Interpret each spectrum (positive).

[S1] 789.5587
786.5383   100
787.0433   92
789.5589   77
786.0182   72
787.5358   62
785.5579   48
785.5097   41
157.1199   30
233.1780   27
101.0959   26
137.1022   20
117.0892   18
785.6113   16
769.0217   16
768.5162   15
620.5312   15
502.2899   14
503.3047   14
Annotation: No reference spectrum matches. No formula scored well. Low-mass fragments fit 101.0959 C6H13O+. RT = 9.5 min

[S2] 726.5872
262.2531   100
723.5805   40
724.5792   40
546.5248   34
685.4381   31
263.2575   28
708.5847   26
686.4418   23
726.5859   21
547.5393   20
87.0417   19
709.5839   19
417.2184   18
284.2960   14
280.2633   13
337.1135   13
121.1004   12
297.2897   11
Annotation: Best ion formula, uncertain: C42H80NO8+. RT = 9.3 min

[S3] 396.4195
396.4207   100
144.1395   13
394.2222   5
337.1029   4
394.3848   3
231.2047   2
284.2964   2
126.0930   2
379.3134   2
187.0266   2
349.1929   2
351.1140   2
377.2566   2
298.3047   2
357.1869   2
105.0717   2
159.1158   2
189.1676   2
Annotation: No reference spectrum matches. No formula scored well. Low-mass fragments fit 159.1158 C12H15+. RT = 9.4 min

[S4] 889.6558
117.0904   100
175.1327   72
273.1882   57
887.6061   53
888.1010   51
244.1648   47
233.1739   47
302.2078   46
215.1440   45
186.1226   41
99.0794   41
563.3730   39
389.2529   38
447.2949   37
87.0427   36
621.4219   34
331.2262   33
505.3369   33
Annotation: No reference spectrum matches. No formula scored well. Low-mass fragments fit 117.0904 C6H13O2+, 87.0427 C4H7O2+. RT = 9.3 min

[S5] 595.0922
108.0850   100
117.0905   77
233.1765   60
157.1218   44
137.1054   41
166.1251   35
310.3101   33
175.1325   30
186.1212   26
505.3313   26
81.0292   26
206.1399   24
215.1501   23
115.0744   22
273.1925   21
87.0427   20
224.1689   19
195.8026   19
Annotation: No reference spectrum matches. No formula scored well. Low-mass fragments fit 157.1218 C9H17O2+, 117.0905 C6H13O2+, 115.0744 C6H11O2+, 87.0427 C4H7O2+. RT = 9.4 min

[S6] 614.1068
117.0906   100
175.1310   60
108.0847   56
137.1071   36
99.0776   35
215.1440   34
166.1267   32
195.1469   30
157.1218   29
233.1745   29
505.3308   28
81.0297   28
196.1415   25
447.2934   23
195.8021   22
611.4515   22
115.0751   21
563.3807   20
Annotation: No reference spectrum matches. No formula scored well. Low-mass fragments fit 157.1218 C9H17O2+, 137.1071 C8H13N2+, 117.0906 C6H13O2+, 115.0751 C6H11O2+. RT = 9.6 min

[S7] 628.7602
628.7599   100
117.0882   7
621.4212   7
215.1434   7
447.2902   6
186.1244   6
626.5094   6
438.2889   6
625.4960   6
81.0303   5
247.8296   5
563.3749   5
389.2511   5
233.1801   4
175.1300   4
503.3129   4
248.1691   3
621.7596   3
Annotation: Reads as inorganic or metal-containing ion. This scan alone may not settle the call. RT = 9.5 min

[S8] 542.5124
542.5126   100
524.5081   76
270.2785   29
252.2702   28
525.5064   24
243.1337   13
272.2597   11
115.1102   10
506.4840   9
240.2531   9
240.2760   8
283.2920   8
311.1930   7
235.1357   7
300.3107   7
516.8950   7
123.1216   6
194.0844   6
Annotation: The ion is C33H68NO4+. RT = 9.4 min

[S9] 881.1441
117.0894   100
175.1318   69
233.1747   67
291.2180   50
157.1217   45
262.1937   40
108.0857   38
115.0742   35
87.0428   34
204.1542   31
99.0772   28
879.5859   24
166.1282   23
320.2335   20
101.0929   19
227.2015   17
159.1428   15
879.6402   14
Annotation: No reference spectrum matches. No formula scored well. Low-mass fragments fit 157.1217 C9H17O2+, 87.0428 C4H7O2+. RT = 9.3 min

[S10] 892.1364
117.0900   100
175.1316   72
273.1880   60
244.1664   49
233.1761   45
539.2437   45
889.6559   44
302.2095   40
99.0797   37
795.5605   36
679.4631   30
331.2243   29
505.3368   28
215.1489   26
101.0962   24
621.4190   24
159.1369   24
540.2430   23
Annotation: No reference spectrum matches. No formula scored well. Low-mass fragments fit 159.1369 C9H19O2+, 99.0797 C6H11O+. RT = 9.3 min

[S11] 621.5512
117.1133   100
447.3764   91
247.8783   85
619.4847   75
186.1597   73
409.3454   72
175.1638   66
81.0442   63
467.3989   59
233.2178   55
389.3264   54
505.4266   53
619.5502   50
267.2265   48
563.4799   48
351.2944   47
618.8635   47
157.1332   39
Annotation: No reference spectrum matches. No formula scored well. Low-mass fragments fit 157.1332 C8H17N2O+, 117.1133 C4H13N4+, 81.0442 C4H5N2+. RT = 9.6 min

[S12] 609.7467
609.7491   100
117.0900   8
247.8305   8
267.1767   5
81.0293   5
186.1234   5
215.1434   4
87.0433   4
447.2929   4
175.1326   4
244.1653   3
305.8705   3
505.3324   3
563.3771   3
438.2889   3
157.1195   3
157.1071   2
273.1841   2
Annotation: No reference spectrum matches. No formula scored well. Low-mass fragments fit 157.1071 C6H13N4O+, 87.0433 C4H7O2+. RT = 9.3 min

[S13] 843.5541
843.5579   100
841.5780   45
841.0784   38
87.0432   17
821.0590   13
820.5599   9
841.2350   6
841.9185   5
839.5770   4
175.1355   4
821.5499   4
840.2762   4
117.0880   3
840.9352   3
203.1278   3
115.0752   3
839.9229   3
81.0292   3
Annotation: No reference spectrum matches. No formula scored well. Low-mass fragments fit 115.0752 C6H11O2+, 87.0432 C4H7O2+. RT = 9.2 min

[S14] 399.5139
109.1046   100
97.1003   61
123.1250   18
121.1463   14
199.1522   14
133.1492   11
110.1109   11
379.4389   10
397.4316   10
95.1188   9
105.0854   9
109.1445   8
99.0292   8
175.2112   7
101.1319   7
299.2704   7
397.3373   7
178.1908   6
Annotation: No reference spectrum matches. No formula scored well. Low-mass fragments fit 101.1319 C7H17+, 97.1003 C7H13+. RT = 9.6 min

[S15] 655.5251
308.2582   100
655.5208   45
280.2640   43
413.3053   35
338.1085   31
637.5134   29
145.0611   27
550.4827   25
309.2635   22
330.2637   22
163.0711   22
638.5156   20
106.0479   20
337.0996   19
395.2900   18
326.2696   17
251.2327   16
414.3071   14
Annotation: The ion is C37H71N2O7+. This scan alone may not settle the call. RT = 9.4 min

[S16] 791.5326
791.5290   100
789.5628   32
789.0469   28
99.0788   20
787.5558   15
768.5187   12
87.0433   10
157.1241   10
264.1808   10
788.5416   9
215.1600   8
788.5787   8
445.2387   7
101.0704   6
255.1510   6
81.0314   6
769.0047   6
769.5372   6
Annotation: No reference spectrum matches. No formula scored well. Low-mass fragments fit 101.0704 C4H9N2O+, 87.0433 C4H7O2+. RT = 9.5 min

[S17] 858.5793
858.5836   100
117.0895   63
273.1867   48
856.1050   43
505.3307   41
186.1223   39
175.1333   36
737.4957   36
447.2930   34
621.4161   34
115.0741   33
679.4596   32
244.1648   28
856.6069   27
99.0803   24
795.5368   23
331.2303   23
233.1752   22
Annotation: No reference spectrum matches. No formula scored well. Low-mass fragments fit 99.0803 C6H11O+. RT = 9.2 min

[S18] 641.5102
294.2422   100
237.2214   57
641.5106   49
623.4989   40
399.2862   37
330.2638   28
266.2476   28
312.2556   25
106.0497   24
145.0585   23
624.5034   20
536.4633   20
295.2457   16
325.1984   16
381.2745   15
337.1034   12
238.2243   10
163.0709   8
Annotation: Best ion formula, uncertain: C36H69N2O7+. This scan alone may not settle the call. RT = 9.2 min

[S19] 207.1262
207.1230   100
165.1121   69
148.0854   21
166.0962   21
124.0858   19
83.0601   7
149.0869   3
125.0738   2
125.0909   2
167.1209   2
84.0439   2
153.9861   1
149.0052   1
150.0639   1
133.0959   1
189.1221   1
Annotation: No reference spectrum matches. No formula scored well. RT = 9.3 min

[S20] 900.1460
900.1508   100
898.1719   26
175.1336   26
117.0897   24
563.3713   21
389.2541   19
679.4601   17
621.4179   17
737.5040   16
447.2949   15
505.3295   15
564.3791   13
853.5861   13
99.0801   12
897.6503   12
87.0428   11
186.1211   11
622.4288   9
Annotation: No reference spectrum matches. No formula scored well. Low-mass fragments fit 99.0801 C6H11O+, 87.0428 C4H7O2+. RT = 9.3 min

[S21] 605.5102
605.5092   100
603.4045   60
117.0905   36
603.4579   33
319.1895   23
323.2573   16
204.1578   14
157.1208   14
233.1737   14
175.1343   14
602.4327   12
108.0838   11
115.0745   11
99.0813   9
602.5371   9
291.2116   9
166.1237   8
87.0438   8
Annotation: The ion is C36H70NaO5+. Another ion of the same compound would help confirm this. RT = 9.6 min

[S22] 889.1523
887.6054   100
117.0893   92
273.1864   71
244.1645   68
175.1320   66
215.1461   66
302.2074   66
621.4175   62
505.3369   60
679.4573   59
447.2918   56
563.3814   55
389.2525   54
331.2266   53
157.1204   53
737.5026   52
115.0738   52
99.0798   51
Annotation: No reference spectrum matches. No formula scored well. Low-mass fragments fit 99.0798 C6H11O+. RT = 9.4 min

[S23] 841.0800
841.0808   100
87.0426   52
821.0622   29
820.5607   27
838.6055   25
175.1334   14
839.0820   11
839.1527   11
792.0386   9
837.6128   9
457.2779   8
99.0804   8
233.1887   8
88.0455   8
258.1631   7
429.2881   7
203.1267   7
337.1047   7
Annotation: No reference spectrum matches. No formula scored well. Low-mass fragments fit 99.0804 C6H11O+, 87.0426 C4H7O2+. RT = 9.2 min

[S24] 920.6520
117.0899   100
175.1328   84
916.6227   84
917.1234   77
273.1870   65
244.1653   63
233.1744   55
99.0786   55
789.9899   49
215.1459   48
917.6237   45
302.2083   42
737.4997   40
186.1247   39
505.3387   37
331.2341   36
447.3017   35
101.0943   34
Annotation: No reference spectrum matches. No formula scored well. RT = 9.5 min

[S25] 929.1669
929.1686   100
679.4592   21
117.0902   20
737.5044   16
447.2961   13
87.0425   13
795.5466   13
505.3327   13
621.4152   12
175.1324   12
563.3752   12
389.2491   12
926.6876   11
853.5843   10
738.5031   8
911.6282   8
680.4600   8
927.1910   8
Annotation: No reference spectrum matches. No formula scored well. Low-mass fragments fit 117.0902 C6H13O2+. RT = 9.5 min

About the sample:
Sample origin: Homo sapiens
Instrument: maXis
Material: feces
Title: Danone fermentation study
MassIVE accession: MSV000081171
